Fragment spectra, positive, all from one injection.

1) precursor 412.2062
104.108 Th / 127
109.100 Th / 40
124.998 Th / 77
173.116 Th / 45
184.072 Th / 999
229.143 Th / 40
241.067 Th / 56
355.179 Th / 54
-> A weak lead: LPC 9:1;O, C17H34NO8P, [M+H]+. This scan alone may not settle the call. Estimated probability 0.85. RT = 3.0 min.
Peak formulas, by exact mass: 229.143 C12H21O4+ | 184.072 C5H15NO4P+ | 173.116 C9H17O3+ | 124.998 C2H6O4P+ | 109.100 C8H13+ | 104.108 C5H14NO+

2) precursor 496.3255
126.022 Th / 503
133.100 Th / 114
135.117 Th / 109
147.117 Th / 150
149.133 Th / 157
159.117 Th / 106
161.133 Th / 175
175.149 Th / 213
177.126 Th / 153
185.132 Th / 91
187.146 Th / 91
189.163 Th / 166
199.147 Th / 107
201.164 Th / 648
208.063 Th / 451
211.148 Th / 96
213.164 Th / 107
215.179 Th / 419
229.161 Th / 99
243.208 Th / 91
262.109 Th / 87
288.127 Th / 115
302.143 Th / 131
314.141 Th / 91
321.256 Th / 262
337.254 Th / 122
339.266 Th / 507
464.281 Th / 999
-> The ion is C27H46NO7+. This scan alone may not settle the call. Estimated probability 0.98. RT = 4.5 min.
Peak formulas, by exact mass: 339.266 C24H35O+ | 321.256 C24H33+ | 262.109 C14H16NO4+ | 243.208 C18H27+ | 215.179 C16H23+ | 213.164 C16H21+ | 211.148 C16H19+ | 201.164 C15H21+ | 199.147 C15H19+ | 189.163 C14H21+ | 187.146 C14H19+ | 185.132 C14H17+ | 177.126 C12H17O+ | 175.149 C13H19+ | 161.133 C12H17+ | 159.117 C12H15+ | 149.133 C11H17+ | 147.117 C11H15+ | 135.117 C10H15+ | 133.100 C10H13+

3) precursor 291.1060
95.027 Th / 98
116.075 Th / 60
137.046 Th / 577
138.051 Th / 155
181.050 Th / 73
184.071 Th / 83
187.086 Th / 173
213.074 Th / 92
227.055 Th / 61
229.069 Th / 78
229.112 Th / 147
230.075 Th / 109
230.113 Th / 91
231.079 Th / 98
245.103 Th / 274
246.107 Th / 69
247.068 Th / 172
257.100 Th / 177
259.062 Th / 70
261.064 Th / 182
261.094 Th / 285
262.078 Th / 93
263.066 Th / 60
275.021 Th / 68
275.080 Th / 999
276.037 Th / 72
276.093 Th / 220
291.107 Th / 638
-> Tentative composition C13H15N4O4+. RT = 2.5 min

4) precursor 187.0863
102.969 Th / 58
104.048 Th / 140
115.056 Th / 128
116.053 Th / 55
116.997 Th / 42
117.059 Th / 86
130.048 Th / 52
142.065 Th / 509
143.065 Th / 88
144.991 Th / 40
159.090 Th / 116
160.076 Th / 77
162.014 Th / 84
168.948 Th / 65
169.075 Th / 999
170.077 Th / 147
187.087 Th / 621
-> Likely formula C11H10N2O ([M+H]+, ion C11H11N2O+). This scan alone may not settle the call. Estimated probability 0.88. RT = 3.3 min.
Peak formulas, by exact mass: 187.087 C11H11N2O+ (precursor) | 169.075 C11H9N2+ (loss of H2O) | 160.076 C10H10NO+ (loss of HCN) | 159.090 C10H11N2+ (loss of CO) | 142.065 C10H8N+ (loss of CH3NO) | 104.048 C7H6N+ (loss of C4H5NO)
Candidates for C11H10N2O [M+H]+, with the chance of each: 0.07 Cc1cnc(-c2ccc(O)cc2)cn1 (in silico) | 0.05 4-(6-methylpyrazin-2-yl)phenol, Cc1cncc(-c2ccc(O)cc2)n1 | 0.88 other

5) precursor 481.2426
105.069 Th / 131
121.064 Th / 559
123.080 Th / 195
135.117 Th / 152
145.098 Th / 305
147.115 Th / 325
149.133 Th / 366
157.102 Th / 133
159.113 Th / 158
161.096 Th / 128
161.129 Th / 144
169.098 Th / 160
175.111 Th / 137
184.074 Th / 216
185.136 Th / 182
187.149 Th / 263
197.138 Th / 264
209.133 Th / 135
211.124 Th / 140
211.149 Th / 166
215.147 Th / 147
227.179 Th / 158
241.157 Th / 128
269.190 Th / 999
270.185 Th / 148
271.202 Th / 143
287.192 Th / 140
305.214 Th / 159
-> Tentative composition C25H37O9+. This ion alone may not settle the call. Estimated probability 0.53. RT = 3.7 min.
Peak formulas, by exact mass: 271.202 C19H27O+ | 269.190 C19H25O+ | 241.157 C17H21O+ | 227.179 C17H23+ | 211.149 C16H19+ | 209.133 C16H17+ | 187.149 C14H19+ | 175.111 C12H15O+ | 161.096 C11H13O+ | 149.133 C11H17+ | 147.115 C11H15+ | 135.117 C10H15+ | 123.080 C8H11O+ | 121.064 C8H9O+ | 105.069 C8H9+

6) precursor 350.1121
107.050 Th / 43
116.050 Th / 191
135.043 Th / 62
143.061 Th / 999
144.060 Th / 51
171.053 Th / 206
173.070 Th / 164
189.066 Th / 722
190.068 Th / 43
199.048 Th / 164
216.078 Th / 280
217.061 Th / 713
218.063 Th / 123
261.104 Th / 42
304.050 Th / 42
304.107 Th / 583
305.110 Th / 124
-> Tentative composition C19H16N3O4+. Estimated probability 0.77. RT = 4.5 min.
Peak formulas, by exact mass: 304.107 C18H14N3O2+ (loss of CH2O2) | 217.061 C11H9N2O3+ | 216.078 C16H10N+ | 199.048 C11H7N2O2+ | 189.066 C10H9N2O2+ | 173.070 C10H9N2O+ | 171.053 C10H7N2O+ | 143.061 C9H7N2+ | 135.043 C8H7O2+ | 116.050 C8H6N+ | 107.050 C7H7O+

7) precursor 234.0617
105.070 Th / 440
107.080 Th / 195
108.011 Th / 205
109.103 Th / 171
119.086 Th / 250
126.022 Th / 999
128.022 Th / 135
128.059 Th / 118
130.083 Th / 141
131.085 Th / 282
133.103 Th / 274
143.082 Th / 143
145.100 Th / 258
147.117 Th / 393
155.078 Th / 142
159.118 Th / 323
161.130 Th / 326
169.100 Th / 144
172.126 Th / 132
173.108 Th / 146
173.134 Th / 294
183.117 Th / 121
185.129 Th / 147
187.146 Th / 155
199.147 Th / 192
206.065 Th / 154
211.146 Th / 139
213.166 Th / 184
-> Small ions: 107.080 C3H11N2O2+. Formula: undetermined. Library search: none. RT = 4.6 min

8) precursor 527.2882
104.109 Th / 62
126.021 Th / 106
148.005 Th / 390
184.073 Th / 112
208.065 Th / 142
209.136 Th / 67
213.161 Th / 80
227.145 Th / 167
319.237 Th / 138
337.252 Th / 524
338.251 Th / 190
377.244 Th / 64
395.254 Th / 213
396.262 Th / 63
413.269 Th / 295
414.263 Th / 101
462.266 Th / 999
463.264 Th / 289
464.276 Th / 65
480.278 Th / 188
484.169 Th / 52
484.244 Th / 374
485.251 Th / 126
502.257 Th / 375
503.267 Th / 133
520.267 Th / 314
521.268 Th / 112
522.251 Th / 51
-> Tentative composition C27H43O10+. This scan alone may not settle the call. RT = 4.3 min

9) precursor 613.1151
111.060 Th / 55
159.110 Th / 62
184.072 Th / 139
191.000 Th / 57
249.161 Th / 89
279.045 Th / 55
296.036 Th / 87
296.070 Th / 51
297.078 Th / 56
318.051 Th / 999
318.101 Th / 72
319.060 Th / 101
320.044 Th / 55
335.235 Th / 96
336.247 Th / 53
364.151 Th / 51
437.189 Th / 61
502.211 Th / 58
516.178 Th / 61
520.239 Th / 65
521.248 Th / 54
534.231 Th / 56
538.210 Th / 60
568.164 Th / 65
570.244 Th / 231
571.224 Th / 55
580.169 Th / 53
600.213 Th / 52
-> [2M+Na]+ of C12H13N3O4S, probably Acetyl-sulfamethoxazole, CC(=O)Nc1ccc(S(=O)(=O)Nc2cc(C)on2)cc1. Likely class: Benzene and substituted derivatives. This ion alone may not settle the call. Estimated probability 0.90. RT = 3.5 min

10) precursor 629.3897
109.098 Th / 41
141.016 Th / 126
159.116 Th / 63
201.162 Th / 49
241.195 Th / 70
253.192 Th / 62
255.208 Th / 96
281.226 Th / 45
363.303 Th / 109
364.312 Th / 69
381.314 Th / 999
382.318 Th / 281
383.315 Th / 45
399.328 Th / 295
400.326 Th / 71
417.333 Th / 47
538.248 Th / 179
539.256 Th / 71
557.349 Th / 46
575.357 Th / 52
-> Likely formula C33H56O11 ([M+H]+, ion C33H57O11+). Some main peaks are unassigned, so the spectrum may be mixed. RT = 4.7 min

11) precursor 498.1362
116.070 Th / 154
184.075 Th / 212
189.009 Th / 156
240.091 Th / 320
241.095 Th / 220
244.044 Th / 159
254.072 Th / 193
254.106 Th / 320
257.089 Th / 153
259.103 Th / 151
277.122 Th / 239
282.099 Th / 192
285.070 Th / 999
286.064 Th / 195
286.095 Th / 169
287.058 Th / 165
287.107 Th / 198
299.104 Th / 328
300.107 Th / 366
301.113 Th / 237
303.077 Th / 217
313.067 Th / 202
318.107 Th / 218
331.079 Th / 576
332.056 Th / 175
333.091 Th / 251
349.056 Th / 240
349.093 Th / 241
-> Small ions: 116.070 C5H10NO2+. Tentative formulas, best first: C25H24NO10+, score 0.18; C20H24N3O12+, score 0.08. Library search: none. RT = 3.2 min

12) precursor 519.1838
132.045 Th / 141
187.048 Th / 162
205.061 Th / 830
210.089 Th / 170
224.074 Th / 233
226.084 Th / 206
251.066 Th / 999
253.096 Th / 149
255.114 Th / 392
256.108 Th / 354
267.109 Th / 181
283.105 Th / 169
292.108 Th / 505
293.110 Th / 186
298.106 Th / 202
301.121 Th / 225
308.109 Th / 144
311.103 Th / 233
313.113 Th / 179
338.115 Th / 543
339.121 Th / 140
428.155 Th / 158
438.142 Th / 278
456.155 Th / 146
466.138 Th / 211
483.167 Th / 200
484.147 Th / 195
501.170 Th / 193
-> Mass differences fit H2O to 501.170, H2O + NH3 to 484.147, C6H12O6 to 339.121. Formula: undetermined. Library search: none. RT = 3.4 min

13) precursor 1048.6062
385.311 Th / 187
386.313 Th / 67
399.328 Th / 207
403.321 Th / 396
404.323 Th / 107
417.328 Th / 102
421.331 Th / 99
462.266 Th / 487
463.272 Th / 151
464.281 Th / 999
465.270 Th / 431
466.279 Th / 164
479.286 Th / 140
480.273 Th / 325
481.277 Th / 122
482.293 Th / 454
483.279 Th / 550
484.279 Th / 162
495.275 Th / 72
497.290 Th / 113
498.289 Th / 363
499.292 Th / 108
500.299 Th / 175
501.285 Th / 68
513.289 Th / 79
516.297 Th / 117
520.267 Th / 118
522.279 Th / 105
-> Tentative composition C52H94N3O14S2+. This ion alone may not settle the call. Estimated probability 0.77. RT = 4.4 min

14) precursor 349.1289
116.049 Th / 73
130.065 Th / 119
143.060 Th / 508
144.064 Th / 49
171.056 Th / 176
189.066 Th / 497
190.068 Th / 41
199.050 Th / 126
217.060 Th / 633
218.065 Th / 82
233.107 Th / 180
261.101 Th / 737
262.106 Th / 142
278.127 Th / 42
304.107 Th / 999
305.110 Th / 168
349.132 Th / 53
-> Mass differences fit CH3NO to 304.107. Tentative formulas, best first: C19H17N4O3+, score 0.58. Assuming C19H17N4O3+: main product ions: 304.107 C18H14N3O2+, 278.127 C17H16N3O+, 261.101 C17H13N2O+, 233.107 C16H13N2+, 217.060 C11H9N2O3+, 199.050 C11H7N2O2+, 189.066 C10H9N2O2+, 171.056 C10H7N2O+, 143.060 C9H7N2+, 130.065 C9H8N+, 116.049 C8H6N+. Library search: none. RT = 4.3 min

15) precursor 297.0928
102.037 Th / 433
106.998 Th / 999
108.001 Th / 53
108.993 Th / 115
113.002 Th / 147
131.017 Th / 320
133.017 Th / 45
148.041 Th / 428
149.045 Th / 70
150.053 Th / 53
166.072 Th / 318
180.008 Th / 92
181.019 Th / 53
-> Tentative formulas, best first: C10H21N2O4S2+, score 0.09. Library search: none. RT = 0.4 min

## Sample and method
Source given for the study: animalia
Instrument: maXis
Preparation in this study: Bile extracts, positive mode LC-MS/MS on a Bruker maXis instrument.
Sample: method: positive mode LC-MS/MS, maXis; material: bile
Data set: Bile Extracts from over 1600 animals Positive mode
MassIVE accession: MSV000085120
